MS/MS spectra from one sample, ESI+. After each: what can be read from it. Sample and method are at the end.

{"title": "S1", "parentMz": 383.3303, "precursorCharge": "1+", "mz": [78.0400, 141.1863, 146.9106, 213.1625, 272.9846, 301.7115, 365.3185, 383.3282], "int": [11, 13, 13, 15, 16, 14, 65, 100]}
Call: Precursor loses H2O to 365.3185. Main product ions: 365.3185 C27H41+, 213.1625 C16H21+. Ion C27H43O+, likely [M+H]+ of C27H42O; structure open. Class: Steroids and steroid derivatives.
Possible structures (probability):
7-dehydrodesmosterol, CC(C)=CCCC(C)C1CCC2C3=CC=C4CC(O)CCC4(C)C3CCC21C as [M+H]+, p=0.42
cholesta-5,7-dien-3beta,25-diol, CC(CCCC(C)(C)O)C1CCC2C3=CC=C4CC(O)CCC4(C)C3CCC21C as [M+H-H2O]+, p=0.10
CC(C)CCCC(C)C1CCC2C3=CC=C4CC(O)CCC4(C)C3=CCC21C as [M+H]+, p=0.07
something else, p=0.41

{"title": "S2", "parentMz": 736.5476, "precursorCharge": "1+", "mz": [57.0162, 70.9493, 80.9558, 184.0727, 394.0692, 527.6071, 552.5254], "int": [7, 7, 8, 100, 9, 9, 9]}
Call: Ion C39H79NO9P+, likely [M+H]+ of C39H78NO9P; structure open. Class: Glycerophospholipids.

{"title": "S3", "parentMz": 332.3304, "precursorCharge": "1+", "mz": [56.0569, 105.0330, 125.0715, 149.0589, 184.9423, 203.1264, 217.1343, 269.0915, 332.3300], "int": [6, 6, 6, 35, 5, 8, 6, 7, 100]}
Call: Ion formula probably C23H42N+.

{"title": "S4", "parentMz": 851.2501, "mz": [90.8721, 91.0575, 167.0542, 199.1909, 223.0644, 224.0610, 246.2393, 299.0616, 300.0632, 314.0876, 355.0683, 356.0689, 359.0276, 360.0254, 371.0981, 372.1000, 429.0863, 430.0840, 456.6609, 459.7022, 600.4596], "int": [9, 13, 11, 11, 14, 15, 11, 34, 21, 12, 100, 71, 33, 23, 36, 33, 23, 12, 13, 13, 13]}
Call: Likely siloxane background ion.

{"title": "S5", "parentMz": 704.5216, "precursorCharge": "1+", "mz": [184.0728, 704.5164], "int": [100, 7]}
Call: Likely the lipid PC 30:1 (C38H74NO8P, [M+H]+). A better scan would help confirm this.

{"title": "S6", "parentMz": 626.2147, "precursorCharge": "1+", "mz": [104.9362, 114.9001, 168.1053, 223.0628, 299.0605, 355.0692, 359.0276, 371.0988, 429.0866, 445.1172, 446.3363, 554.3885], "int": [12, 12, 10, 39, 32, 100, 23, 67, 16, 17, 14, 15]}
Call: Likely siloxane background ion.

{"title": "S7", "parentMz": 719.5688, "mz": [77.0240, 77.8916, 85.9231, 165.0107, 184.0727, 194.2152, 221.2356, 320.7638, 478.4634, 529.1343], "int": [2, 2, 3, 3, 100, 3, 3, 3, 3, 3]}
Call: Ion C39H80N2O7P+, likely [M+H]+ of C39H79N2O7P; structure open.

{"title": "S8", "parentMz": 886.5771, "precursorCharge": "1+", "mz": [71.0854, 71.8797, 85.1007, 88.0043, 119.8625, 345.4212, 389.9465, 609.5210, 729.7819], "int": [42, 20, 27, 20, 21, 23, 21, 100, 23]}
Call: No confident match or formula.

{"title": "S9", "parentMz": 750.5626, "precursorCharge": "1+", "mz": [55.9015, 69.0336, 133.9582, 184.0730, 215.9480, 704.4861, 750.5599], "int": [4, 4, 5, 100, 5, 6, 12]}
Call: Fragment formulas: 184.0730 C5H15NO4P+, 69.0336 C4H5O+. Ion formula probably C40H81NO9P+.
Possible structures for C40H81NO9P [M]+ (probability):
CCCCCCCCCCCCCCCC(=O)OC(C(=O)CCCCCCCCCCCCCCC)C(COP(=O)(O)OCC[N+](C)(C)C)OO, p=0.12
something else, p=0.88

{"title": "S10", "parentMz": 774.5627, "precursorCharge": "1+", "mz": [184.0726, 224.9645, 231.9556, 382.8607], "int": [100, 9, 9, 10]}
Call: Likely the lipid PC 34:2;O (C42H80NO9P, [M+H]+).

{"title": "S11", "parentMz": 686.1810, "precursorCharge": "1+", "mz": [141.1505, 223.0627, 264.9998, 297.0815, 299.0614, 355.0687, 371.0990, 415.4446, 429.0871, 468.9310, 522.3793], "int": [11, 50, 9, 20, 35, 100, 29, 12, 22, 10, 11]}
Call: Likely siloxane background ion.

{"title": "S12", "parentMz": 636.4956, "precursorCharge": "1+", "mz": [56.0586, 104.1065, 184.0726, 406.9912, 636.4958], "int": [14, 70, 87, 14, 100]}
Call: Peaks explained: 184.0726 C5H15NO4P+, 104.1065 C5H14NO+. Likely the lipid LPC 26:0 (C34H70NO7P, [M+H]+).

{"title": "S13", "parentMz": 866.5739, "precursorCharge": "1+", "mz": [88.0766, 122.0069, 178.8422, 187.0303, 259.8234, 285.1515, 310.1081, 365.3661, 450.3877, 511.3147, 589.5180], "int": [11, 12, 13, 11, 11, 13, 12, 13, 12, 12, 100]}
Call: Ion formula probably C44H85NO13P+.

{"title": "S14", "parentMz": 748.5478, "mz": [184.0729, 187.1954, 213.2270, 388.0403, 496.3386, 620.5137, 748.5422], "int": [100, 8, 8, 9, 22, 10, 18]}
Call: Ion C40H79NO9P+, likely [M+H]+ of C40H78NO9P; structure open. Class: Glycerophospholipids.

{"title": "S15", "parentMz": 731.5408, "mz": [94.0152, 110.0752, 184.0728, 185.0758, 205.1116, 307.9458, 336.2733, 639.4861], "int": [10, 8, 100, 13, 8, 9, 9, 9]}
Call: Ion C40H77NO8P+, likely [M+H]+ of C40H76NO8P; structure open. Class: Glycerophospholipids. What was isolated is the M+1 isotope of that ion.

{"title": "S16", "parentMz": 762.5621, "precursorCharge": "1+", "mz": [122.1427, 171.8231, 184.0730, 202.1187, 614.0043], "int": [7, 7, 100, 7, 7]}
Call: Tentatively the lipid PS O-35:1 (C41H80NO9P, [M+H]+).

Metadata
Species: Homo sapiens
Mass spectrometer: Thermo Q Exactive Orbitrap
Sample: extract: butanol-methanol 1:1; material: prostate cancer cells; strain: CWR22res; genotype: empty vector control; chromatography: Reversed phase; Acquity CSH C18 (100 x 2.1mm, 1.7um); condition: CWR22res_EV
Title: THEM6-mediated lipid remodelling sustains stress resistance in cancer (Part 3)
